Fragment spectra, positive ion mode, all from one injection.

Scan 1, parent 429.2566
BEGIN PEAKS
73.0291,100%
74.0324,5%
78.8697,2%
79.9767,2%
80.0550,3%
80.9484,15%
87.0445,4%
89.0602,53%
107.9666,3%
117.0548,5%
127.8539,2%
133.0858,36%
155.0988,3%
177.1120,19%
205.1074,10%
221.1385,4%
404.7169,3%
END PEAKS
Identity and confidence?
By mass alone: 89.0602 C4H9O2+, 73.0291 C3H5O2+. Often a marker: 89.0602 (polyethylene glycol unit); isomers are possible. No confident formula. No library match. Observed at 9.3 min.

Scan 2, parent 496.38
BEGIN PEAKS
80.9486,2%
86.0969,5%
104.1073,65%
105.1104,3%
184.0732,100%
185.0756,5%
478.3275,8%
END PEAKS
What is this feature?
By mass alone: 104.1073 C5H14NO+, 86.0969 C5H12N+. Often a marker: 104.1073 (choline); isomers are possible. No confident formula. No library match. Observed at 9.4 min.

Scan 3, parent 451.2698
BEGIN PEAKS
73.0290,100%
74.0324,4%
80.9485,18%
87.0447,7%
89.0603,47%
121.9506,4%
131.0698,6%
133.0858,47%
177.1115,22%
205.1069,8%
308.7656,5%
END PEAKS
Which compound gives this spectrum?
By mass alone: 89.0603 C4H9O2+, 87.0447 C4H7O2+, 73.0290 C3H5O2+. Often a marker: 89.0603 (polyethylene glycol unit); isomers are possible. No confident formula. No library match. Observed at 9.4 min.

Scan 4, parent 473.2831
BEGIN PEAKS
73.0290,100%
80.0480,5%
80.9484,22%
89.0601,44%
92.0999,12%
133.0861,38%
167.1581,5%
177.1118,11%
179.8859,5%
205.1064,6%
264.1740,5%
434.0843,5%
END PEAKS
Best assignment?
By mass alone: 133.0861 C6H13O3+, 89.0601 C4H9O2+, 73.0290 C3H5O2+. Often a marker: 133.0861 (polyethylene glycol unit), 89.0601 (polyethylene glycol unit); isomers are possible. No confident formula. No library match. Observed at 9.4 min.

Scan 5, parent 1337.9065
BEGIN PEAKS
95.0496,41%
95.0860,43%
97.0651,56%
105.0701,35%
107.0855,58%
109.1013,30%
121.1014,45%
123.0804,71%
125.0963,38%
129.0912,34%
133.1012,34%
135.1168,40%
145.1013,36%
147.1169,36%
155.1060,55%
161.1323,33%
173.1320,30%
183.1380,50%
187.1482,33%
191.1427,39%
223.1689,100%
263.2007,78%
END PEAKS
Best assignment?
By mass alone: 161.1323 C12H17+, 147.1169 C11H15+, 145.1013 C11H13+, 135.1168 C10H15+, 133.1012 C10H13+, 129.0912 C7H13O2+, 125.0963 C8H13O+, 121.1014 C9H13+, 109.1013 C8H13+, 107.0855 C8H11+, 105.0701 C8H9+, 97.0651 C6H9O+, 95.0860 C7H11+, 95.0496 C6H7O+. No confident formula. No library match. Observed at 9.6 min.

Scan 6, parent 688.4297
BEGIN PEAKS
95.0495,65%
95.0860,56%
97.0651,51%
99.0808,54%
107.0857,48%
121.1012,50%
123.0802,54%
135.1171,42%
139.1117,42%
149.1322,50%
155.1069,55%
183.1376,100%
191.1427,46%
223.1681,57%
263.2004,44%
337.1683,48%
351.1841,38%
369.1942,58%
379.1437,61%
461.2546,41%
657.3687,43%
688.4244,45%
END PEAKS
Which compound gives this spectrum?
By mass alone: 155.1069 C9H15O2+, 135.1171 C10H15+, 121.1012 C9H13+, 107.0857 C8H11+, 99.0808 C6H11O+, 97.0651 C6H9O+, 95.0860 C7H11+, 95.0495 C6H7O+. No confident formula. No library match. Observed at 9.6 min.

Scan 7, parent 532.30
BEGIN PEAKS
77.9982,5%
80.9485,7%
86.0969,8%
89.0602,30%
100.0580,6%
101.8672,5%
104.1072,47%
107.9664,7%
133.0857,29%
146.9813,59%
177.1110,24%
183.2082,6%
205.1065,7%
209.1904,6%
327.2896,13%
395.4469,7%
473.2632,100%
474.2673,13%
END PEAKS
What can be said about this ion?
By mass alone: 104.1072 C5H14NO+, 89.0602 C4H9O2+, 86.0969 C5H12N+. Often a marker: 104.1072 (choline), 89.0602 (polyethylene glycol unit); isomers are possible. No confident formula. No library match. Observed at 9.7 min.

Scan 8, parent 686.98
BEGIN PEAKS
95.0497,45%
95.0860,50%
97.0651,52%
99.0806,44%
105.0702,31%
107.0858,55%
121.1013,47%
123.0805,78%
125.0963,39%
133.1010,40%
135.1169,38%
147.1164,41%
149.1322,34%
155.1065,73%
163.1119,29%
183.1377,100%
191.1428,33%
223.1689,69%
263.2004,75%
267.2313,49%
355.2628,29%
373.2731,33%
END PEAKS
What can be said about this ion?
By mass alone: 135.1169 C10H15+, 133.1010 C10H13+, 125.0963 C8H13O+, 121.1013 C9H13+, 107.0858 C8H11+, 105.0702 C8H9+, 99.0806 C6H11O+, 97.0651 C6H9O+, 95.0860 C7H11+, 95.0497 C6H7O+. No confident formula. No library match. Observed at 9.9 min.

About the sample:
Organism: Theonella swinhoei
MS platform: Q Exactive
Preparation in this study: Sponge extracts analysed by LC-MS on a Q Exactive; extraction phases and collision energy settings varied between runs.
Project: Theonella swinhoei (white chemotype)
